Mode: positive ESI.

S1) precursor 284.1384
251.1497 12
223.1547 24
178.1338 19
131.0672 5
130.0637 54 C9H8N+ loss of C7H10N2O2
116.0689 35 C5H10NO2+ loss of C11H8N2
110.0695 100 C5H8N3+ loss of C11H10O2
95.0584 6 C5H7N2+ loss of C11H11NO2
Assignment: [M+H]+ of C16H17N3O2; probably cyclo(L-Trp-L-Pro), O=C1NC(Cc2c[nH]c3ccccc23)C(=O)N2CCCC12 or a near isomer. Class: Carboxylic acids and derivatives. Confidence 0.79. Eluted at 4.8 min.
Ranked candidates for C16H17N3O2 [M+H]+: cyclo(L-Trp-L-Pro), O=C1NC(Cc2c[nH]c3ccccc23)C(=O)N2CCCC12: 79%; something else: 21%

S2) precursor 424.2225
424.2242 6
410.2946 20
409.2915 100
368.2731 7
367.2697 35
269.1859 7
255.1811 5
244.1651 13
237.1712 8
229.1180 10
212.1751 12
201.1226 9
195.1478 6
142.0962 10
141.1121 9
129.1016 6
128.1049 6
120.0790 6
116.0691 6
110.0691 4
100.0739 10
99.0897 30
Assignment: Small ions: 116.0691 C5H10NO2+, 99.0897 C5H11N2+. Eluted at 4.8 min.

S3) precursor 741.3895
741.3922 91 C36H53N8O9+ (precursor)
739.4306 12
513.2885 12
512.2861 34
496.3120 9
484.2918 27
441.2518 8
440.2502 30
397.2442 11
365.2179 18
337.2228 20
302.1494 13
300.1923 11
245.1291 22
244.1284 100
240.1705 9
230.1127 62
217.1327 16 C13H17N2O+
187.1073 11 C8H15N2O3+
183.1484 17 C10H19N2O+
169.1329 13 C9H17N2O+
155.0801 18 C7H11N2O2+
Assignment: Tentatively CCC(C)C(NC(=O)C1CCCN1C(=O)CNC(=O)C1CCCN1C(=O)C(N)Cc1ccccc1)C(=O)N1CCCC1C(=O)NC(CC(N)=O)C(=O)O or a related isomer (C36H52N8O9, [M+H]+). Confidence 0.51. Eluted at 4.8 min.
Ranked candidates for C36H52N8O9 [M+H]+: CCC(C)C(NC(=O)C1CCCN1C(=O)CNC(=O)C1CCCN1C(=O)C(N)Cc1ccccc1)C(=O)N1CCCC1C(=O)NC(CC(N)=O)C(=O)O: 15%; something else: 85%

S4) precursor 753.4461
605.3668 4
546.2808 7
545.2822 23
544.2797 100
511.2874 5
489.2330 7
447.2272 8
395.2290 9
296.1602 10
245.1135 16
244.1282 8
229.1544 4
217.1317 4 C13H17N2O+
211.1437 16
199.1082 8
183.1486 8 C10H19N2O+
Assignment: Likely formula C35H60N8O10 ([M+H]+, ion C35H61N8O10+). This scan alone may not settle the call. Confidence 0.84. Eluted at 4.9 min.

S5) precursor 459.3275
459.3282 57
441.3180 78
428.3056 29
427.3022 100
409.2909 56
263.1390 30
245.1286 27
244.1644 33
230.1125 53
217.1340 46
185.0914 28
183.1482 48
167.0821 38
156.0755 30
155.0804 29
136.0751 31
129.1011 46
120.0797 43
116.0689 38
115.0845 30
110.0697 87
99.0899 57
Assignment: Formula candidates: C21H43N6O5+ 0.17; C26H43N4O3+ 0.16. Neutral losses: H2O to 441.3180, CH4O to 427.3022. Small ions: 116.0689 C5H10NO2+, 115.0845 C5H11N2O+, 99.0899 C5H11N2+. Eluted at 4.9 min.

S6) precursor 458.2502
458.2503 64 C22H32N7O4+ (precursor)
455.2965 54
441.3179 100
437.2856 43
430.2560 47 C21H32N7O3+ loss of CO
423.3058 23
244.1643 28 C11H22N3O3+
237.1700 24 C12H21N4O+
229.1539 25
226.1203 23 C15H16NO+
217.1321 31 C13H17N2O+
211.1441 38
183.1479 36 C10H19N2O+
156.0775 25
147.0752 27 C5H11N2O3+
136.0741 27 C8H10NO+
129.1010 80 C6H13N2O+
127.0856 34 C6H11N2O+
120.0793 75 C8H10N+
116.0689 66 C5H10NO2+
110.0696 82 C5H8N3+
99.0897 88 C5H11N2+
Assignment: Ion formula probably C22H32N7O4+. This scan alone may not settle the call. Confidence 0.69. Eluted at 5.1 min.

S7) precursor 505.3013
395.2289 19
394.7294 42
394.2270 81 C20H32N3O5+ loss of C6H9NO
378.2249 18 C21H32NO5+ loss of C5H9N3O
253.1303 17 C16H17N2O+
245.1295 21 C19H17+
244.1280 25
235.1186 18
230.1143 18 C14H16NO2+
229.1541 64
217.1329 23 C13H17N2O+
212.1032 61
211.1436 29 C11H19N2O2+
201.1232 100
183.1489 31 C10H19N2O+
167.0812 19 C8H11N2O2+
156.0757 18 C6H10N3O2+
136.0745 48 C8H10NO+
129.1013 23 C6H13N2O+
120.0793 32 C8H10N+
116.0694 41 C5H10NO2+
110.0697 44 C5H8N3+
Assignment: Ion formula probably C26H41N4O6+. Confidence 0.56. Eluted at 5.1 min.

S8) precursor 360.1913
360.1917 25 C19H26N3O4+ (precursor)
318.2046 5
317.2013 6
270.0870 5
264.1415 9
263.1388 100
251.1523 5 C17H19N2+ loss of C2H7NO4
195.1130 7
185.0703 6 C11H9N2O+ loss of C8H17NO3
167.1172 8 C9H15N2O+ loss of C10H11NO3
166.0862 6 C9H12NO2+ loss of C10H14N2O2
165.1037 6
155.1176 5 C8H15N2O+
144.0791 10 C10H10N+
132.0802 12 C9H10N+
129.1011 15 C6H13N2O+
126.0517 9
120.0788 28 C8H10N+
116.0691 17 C5H10NO2+
110.0689 16 C5H8N3+
105.0687 11 C8H9+
98.0586 13 C5H8NO+
Assignment: Likely formula C19H25N3O4 ([M+H]+, ion C19H26N3O4+). This scan alone may not settle the call. Confidence 0.71. Eluted at 5.2 min.
Ranked candidates for C19H25N3O4 [M+H]+: Pro-Pro-Phe, O=C(O)C(Cc1ccccc1)NC(=O)C1CCCN1C(=O)C1CCCN1: 25%; Pro-Phe-Pro, O=C(NC(Cc1ccccc1)C(=O)N1CCCC1C(=O)O)C1CCCN1: 6%; Phe-Pro-Pro, NC(Cc1ccccc1)C(=O)N1CCCC1C(=O)N1CCCC1C(=O)O: 4%; something else: 65%

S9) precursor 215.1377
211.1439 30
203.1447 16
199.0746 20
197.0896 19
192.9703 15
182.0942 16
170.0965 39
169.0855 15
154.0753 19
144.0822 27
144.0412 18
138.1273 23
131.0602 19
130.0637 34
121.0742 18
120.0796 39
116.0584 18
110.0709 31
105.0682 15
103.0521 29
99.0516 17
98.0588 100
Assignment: Small ions: 138.1273 C9H16N+. Eluted at 5.2 min.

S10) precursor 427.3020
427.3015 44 C20H39N6O4+ (precursor)
410.2938 27
409.2914 100 C20H37N6O3+ loss of H2O
368.2735 6
367.2693 28 C19H35N4O3+ loss of CH4N2O
269.1868 4
244.1284 8 C10H18N3O4+ loss of C10H21N3
217.1324 4 C13H17N2O+
212.1758 13
195.1485 8 C11H19N2O+
183.1476 6 C10H19N2O+
156.1002 4 C8H14NO2+
142.0965 4 C6H12N3O+
141.1118 11 C6H13N4+
129.1015 5 C6H13N2O+
128.1053 10 C7H14NO+
120.0793 9 C8H10N+
116.0694 8 C5H10NO2+
110.0700 9 C5H8N3+
100.0733 8
99.0895 44 C5H11N2+
98.0817 5
Assignment: [M+H]+ of C20H38N6O4; probably leupeptin, CC(=O)NC(CC(C)C)C(=O)NC(CC(C)C)C(=O)NC(C=O)CCCNC(=N)N or a near isomer. Class: Carboxylic acids and derivatives. Confidence 0.77. Eluted at 5.3 min.
Ranked candidates for C20H38N6O4 [M+H]+: leupeptin, CC(=O)NC(CC(C)C)C(=O)NC(CC(C)C)C(=O)NC(C=O)CCCNC(=N)N: 23%; Acetyl-leucyl-isoleucyl-argininal, CCC(C)C(NC(=O)C(CC(C)C)NC(C)=O)C(=O)NC(C=O)CCCNC(=N)N: 3%; something else: 74%

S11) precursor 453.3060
453.3094 27
437.2853 47
395.2649 13 C20H35N4O4+ loss of C3H6O
350.1331 17
340.2226 45
239.1753 43
229.1541 100
223.1445 17
215.1390 65
211.1797 65 C12H23N2O+
201.1220 17 C9H17N2O3+
195.1495 34 C11H19N2O+
183.1480 17 C10H19N2O+
169.1323 13 C9H17N2O+
154.1571 30 C10H20N+
136.0740 17 C8H10NO+
129.1012 14 C6H13N2O+
120.0790 53 C8H10N+
116.0690 55 C5H10NO2+
110.0695 34 C5H8N3+
99.0894 58 C5H11N2+
98.0953 13 C6H12N+
Assignment: Likely formula C23H40N4O5 ([M+H]+, ion C23H41N4O5+). This scan alone may not settle the call. Confidence 0.71. Eluted at 5.4 min.

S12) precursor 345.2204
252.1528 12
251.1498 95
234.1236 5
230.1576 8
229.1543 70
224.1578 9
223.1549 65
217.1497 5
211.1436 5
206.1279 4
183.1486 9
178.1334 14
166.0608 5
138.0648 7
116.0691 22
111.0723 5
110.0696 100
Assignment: Likely magnesium adduct ion: MgC13H34N2O5Na+. Confidence 0.51. Eluted at 5.5 min.

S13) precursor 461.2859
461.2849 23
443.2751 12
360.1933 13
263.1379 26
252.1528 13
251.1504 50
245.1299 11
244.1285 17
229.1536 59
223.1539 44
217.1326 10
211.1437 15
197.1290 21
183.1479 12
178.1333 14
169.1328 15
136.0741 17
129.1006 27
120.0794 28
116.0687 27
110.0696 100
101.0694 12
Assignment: Formula candidates: C23H37N6O4+ 0.13. Neutral losses: H2O to 443.2751. Small ions: 116.0687 C5H10NO2+, 101.0694 C4H9N2O+. Eluted at 5.5 min.

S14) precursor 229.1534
225.1380 14
215.0621 12
214.0561 41
183.0850 18
182.1511 10
182.0833 48
181.0768 30
178.0311 32
156.0736 9
154.1579 43 C10H20N+ loss of CHNO3
154.0641 13
126.0909 10 C7H12NO+ loss of C4H9NO2
120.0430 48 C7H6NO+ loss of C4H15NO2
116.0865 10
115.0847 100 C5H11N2O+ loss of C6H10O2
114.0893 35 C6H12NO+ loss of C5H9NO2
114.0422 10
105.0681 13 C8H9+ loss of C3H12N2O3
98.0954 21 C6H12N+ loss of C5H9NO3
97.0735 13 C5H9N2+ loss of C6H12O3
96.0863 16
95.0836 43 C7H11+ loss of C4H10N2O3
Assignment: Ion formula probably C11H21N2O3+. Confidence 0.53. Eluted at 5.5 min.

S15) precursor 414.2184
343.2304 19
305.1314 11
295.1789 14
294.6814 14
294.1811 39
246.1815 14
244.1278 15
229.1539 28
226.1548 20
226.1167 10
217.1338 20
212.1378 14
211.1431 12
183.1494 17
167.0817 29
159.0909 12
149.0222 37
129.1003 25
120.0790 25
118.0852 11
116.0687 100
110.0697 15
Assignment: Formula candidates: C23H32N3O2S+ 0.19. Small ions: 118.0852 C5H12NO2+, 116.0687 C5H10NO2+. Eluted at 5.7 min.

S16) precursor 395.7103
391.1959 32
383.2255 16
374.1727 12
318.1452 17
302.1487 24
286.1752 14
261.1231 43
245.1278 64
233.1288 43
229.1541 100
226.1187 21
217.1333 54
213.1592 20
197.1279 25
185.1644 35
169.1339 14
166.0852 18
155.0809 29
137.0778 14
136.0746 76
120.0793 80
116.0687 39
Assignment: Small ions: 169.1339 C9H17N2O+, 116.0687 C5H10NO2+. Eluted at 5.8 min.

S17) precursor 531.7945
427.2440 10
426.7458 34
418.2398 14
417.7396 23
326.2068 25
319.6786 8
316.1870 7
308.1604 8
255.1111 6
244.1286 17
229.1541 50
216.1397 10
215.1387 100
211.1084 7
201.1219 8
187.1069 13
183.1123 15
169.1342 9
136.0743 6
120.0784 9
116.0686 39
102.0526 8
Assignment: Small ions: 116.0686 C5H10NO2+, 102.0526 C4H8NO2+. Eluted at 5.9 min.

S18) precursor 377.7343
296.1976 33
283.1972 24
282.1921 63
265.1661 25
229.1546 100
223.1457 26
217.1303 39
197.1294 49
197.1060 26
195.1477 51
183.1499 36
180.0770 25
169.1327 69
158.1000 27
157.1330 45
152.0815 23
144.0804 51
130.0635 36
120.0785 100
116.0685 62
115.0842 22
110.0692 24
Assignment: Small ions: 116.0685 C5H10NO2+, 115.0842 C5H11N2O+. Eluted at 6.0 min.

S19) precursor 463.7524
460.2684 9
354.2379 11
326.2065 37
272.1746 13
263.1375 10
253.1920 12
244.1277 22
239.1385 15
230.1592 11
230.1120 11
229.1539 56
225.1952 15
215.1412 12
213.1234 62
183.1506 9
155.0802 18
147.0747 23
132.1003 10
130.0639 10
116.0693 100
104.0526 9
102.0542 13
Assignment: Small ions: 116.0693 C5H10NO2+, 102.0542 C4H8NO2+. Eluted at 6.0 min.

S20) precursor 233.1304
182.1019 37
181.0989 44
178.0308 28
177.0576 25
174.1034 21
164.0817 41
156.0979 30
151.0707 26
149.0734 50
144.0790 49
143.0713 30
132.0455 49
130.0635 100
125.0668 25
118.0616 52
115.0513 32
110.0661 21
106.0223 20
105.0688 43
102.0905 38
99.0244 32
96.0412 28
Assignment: Ion formula probably C10H21N2O2S+. The call may need more than this one scan. Much of the strong signal is not assigned to this ion. Eluted at 6.1 min.

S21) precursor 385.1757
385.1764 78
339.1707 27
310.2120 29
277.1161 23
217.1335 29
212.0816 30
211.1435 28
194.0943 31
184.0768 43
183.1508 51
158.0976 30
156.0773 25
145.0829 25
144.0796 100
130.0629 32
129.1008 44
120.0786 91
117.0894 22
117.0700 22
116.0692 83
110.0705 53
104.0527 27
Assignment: Formula candidates: C18H29N2O5S+ 0.26. Neutral losses: CH2O2 to 339.1707. Small ions: 116.0692 C5H10NO2+. Eluted at 6.1 min.

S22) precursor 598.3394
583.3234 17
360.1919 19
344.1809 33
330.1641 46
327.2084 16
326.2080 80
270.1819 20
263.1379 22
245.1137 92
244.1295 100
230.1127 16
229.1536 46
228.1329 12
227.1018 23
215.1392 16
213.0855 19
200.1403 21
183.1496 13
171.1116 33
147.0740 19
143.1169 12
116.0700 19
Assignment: Small ions: 116.0700 C5H10NO2+. Eluted at 6.2 min.

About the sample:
Organism: Xenorhabdus
Acquired on: impact
Preparation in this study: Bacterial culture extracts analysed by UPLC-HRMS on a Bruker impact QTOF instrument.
Study: Xenorhabdus Photorhabdus GoetheUni
Accession: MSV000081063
